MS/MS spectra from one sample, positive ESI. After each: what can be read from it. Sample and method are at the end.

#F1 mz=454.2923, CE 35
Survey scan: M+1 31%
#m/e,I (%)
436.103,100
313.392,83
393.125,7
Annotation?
Best ion formula, uncertain: C21H45NO7P+. A better scan would help confirm this. Some main peaks are unassigned, so the spectrum may be mixed. Elutes at 41.3 min.

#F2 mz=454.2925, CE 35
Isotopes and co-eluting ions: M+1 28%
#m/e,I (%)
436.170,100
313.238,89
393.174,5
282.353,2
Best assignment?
Best ion formula, uncertain: C21H45NO7P+. A better scan would help confirm this. Some main peaks are unassigned, so the spectrum may be mixed. Elutes at 41.3 min.

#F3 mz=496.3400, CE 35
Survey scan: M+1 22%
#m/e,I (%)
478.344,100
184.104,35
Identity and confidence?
Best ion formula, uncertain: C24H51NO7P+. A better scan would help confirm this. Some main peaks are unassigned, so the spectrum may be mixed. Elutes at 41.8 min.

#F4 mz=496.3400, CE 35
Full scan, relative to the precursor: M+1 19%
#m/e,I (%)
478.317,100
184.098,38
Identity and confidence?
Best ion formula, uncertain: C24H51NO7P+. A better scan would help confirm this. Some main peaks are unassigned, so the spectrum may be mixed. Elutes at 41.8 min.

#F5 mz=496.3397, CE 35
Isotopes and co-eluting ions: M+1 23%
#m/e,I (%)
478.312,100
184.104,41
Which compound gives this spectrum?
Best ion formula, uncertain: C24H51NO7P+. A better scan would help confirm this. Some main peaks are unassigned, so the spectrum may be mixed. Elutes at 41.8 min.

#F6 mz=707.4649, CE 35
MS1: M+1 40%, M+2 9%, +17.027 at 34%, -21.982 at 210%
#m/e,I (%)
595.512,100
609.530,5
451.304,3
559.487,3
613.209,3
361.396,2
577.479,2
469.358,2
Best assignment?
Best ion formula, uncertain: C38H69NaO8P+. This ion alone may not settle the call. Some main peaks are unassigned, so the spectrum may be mixed. Elutes at 41.8 min.

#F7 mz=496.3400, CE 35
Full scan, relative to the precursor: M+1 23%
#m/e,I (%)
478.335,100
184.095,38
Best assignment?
Best ion formula, uncertain: C24H51NO7P+. A better scan would help confirm this. Elutes at 41.9 min.

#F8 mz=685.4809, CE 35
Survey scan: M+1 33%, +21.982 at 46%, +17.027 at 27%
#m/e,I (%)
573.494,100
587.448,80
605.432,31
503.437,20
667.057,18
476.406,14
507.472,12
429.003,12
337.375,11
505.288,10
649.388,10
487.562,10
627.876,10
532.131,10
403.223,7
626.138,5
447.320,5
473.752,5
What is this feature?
Best ion formula, uncertain: C38H70O8P+. A better scan would help confirm this. Elutes at 42.2 min.

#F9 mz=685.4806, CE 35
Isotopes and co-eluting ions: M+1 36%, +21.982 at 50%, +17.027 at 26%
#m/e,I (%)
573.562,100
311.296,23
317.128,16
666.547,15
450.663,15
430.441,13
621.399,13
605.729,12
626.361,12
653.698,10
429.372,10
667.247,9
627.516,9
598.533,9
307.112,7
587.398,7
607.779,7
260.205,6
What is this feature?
Best ion formula, uncertain: C38H70O8P+. A better scan would help confirm this. Some main peaks are unassigned, so the spectrum may be mixed. Elutes at 44.2 min.

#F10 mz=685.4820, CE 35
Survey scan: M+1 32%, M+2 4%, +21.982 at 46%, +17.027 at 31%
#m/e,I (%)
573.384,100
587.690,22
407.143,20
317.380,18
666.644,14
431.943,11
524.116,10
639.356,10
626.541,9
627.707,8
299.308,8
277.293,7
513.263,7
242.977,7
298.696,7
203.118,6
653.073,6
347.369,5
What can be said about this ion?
Best ion formula, uncertain: C38H70O8P+. A better scan would help confirm this. Some main peaks are unassigned, so the spectrum may be mixed. Elutes at 45.3 min.

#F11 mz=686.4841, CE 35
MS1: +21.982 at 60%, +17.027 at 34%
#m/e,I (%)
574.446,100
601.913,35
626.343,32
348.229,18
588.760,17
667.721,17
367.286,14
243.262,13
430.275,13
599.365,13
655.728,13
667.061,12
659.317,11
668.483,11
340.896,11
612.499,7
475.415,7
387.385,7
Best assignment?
Best ion formula, uncertain: C38H70O8P+. The selected precursor is its M+1 isotope peak. Elutes at 45.4 min.

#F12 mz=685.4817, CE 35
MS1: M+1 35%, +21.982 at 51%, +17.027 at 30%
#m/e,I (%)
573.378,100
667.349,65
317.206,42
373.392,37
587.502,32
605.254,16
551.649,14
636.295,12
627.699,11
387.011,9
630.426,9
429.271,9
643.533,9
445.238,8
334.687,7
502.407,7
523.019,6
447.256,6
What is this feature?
Best ion formula, uncertain: C38H70O8P+. A better scan would help confirm this. Some main peaks are unassigned, so the spectrum may be mixed. Elutes at 46.3 min.

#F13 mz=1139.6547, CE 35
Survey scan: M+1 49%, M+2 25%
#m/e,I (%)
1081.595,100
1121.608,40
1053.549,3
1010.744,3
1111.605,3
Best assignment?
Tentatively Aureobasidin A, CCC(C)C1NC(=O)C2CCCN2C(=O)C(Cc2ccccc2)N(C)C(=O)C(Cc2ccccc2)NC(=O)C(C(C)C)N(C)C(=O)C(C(C)CC)OC(=O)C(C(C)(C)O)N(C)C(=O)C(CC(C)C)NC(=O)C(C(C)C)N(C)C1=O or a related isomer (C60H92N8O11, [M+K]+). This ion alone may not settle the call. Elutes at 47.9 min.
Fragment ions: m/z 1081.595 C58H86KN6O11+

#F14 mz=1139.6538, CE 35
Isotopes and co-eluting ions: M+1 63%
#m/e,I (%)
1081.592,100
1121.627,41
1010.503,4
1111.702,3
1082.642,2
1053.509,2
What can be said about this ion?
Tentatively Aureobasidin A, CCC(C)C1NC(=O)C2CCCN2C(=O)C(Cc2ccccc2)N(C)C(=O)C(Cc2ccccc2)NC(=O)C(C(C)C)N(C)C(=O)C(C(C)CC)OC(=O)C(C(C)(C)O)N(C)C(=O)C(CC(C)C)NC(=O)C(C(C)C)N(C)C1=O or a related isomer (C60H92N8O11, [M+K]+). This ion alone may not settle the call. Elutes at 49.1 min.
Fragment ions: m/z 1010.503 C52H73KN7O11+; m/z 1081.592 C58H86KN6O11+

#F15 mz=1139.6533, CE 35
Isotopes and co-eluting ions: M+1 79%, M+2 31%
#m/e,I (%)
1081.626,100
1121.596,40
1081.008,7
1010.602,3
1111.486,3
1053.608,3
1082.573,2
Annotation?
Best ion formula, uncertain: C60H92KN8O11+. This ion alone may not settle the call. Elutes at 49.9 min.

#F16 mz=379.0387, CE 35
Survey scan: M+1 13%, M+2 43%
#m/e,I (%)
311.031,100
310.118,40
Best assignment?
Likely inorganic or metal-containing ion. A better scan would help confirm this. Elutes at 52.0 min.

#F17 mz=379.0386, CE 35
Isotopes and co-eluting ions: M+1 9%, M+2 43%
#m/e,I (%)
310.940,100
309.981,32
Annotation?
Likely inorganic or metal-containing ion. A better scan would help confirm this. Elutes at 52.0 min.

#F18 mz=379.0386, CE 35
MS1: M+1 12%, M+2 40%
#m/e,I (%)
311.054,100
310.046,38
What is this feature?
Likely inorganic or metal-containing ion. A better scan would help confirm this. Elutes at 52.1 min.

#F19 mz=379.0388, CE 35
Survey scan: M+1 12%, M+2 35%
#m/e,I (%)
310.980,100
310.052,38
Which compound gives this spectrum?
Likely inorganic or metal-containing ion. A better scan would help confirm this. Elutes at 52.1 min.

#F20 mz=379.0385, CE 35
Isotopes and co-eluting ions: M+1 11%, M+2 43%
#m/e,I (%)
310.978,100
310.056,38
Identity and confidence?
Likely inorganic or metal-containing ion. A better scan would help confirm this. Elutes at 52.1 min.

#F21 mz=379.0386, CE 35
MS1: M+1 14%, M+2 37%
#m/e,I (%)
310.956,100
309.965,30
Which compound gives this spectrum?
Likely inorganic or metal-containing ion. A better scan would help confirm this. Elutes at 52.1 min.

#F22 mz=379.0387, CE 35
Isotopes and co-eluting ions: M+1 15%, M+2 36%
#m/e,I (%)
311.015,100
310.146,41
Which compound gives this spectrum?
Likely inorganic or metal-containing ion. A better scan would help confirm this. Elutes at 52.2 min.

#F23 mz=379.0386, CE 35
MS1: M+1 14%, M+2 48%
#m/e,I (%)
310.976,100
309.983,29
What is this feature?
Likely inorganic or metal-containing ion. A better scan would help confirm this. Elutes at 52.2 min.

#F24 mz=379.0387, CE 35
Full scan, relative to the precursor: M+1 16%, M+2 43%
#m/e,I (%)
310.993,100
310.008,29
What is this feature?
Likely inorganic or metal-containing ion. A better scan would help confirm this. Elutes at 52.2 min.

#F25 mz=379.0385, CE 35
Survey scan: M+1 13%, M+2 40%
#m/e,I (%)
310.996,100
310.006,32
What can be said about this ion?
Likely inorganic or metal-containing ion. A better scan would help confirm this. Elutes at 52.2 min.

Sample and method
Species named by the depositors: Brassica oleracea var. capitata
MS platform: LTQ-FT (Thermo Fisher Scientific)
Sample: organism: Brassica oleracea var. capitata; cultivar: Hatukoi; tissue: leaf
Dataset: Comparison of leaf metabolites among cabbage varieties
